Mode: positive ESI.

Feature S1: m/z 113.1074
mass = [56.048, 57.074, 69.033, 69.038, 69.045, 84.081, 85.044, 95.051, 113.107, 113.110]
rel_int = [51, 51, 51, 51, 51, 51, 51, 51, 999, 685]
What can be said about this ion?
[M+H]+ of C6H12N2; best candidate, uncertain: 1,4-Diazabicyclo[2.2.2]octane, C1CN2CCN1CC2. tR 724 s.

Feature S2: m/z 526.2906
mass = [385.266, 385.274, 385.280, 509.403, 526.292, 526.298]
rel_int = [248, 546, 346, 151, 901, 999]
annotation = ["", "C25H37O3+", "", "", "C27H45NO7P+ precursor", "C27H45NO7P+ precursor"]
What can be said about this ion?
Tentative composition C27H45NO7P+. tR 126 s.

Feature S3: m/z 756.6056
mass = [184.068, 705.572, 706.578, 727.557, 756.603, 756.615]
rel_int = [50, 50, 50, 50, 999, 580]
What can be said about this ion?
Tentative composition C44H85NO6P+. The selected precursor is its M+2 isotope peak. tR 578 s.

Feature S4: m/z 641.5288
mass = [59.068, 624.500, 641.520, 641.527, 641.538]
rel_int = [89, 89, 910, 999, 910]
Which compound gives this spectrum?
Likely inorganic or metal-containing ion. tR 711 s.

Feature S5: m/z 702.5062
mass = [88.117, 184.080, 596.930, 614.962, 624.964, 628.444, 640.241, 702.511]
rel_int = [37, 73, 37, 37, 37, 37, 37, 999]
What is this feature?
Tentative composition C38H73NO8P+. This scan alone may not settle the call. tR 397 s.

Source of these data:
Species: Homo sapiens
Study design: Plasma lipidomics of women with cervical intraepithelial neoplasia grades 1 and 2/3, cervical cancer, and healthy controls. The study asks how plasma lipids change along progression from normal to precancer to cancer.
Preparation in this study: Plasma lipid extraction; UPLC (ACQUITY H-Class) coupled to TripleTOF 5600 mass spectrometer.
Clinical group: healthy control
Material: plasma
Study: Comparable plasma lipid changes in patients with high-grade cervical intraepithelial neoplasia and patients with cervical cancer
Accession: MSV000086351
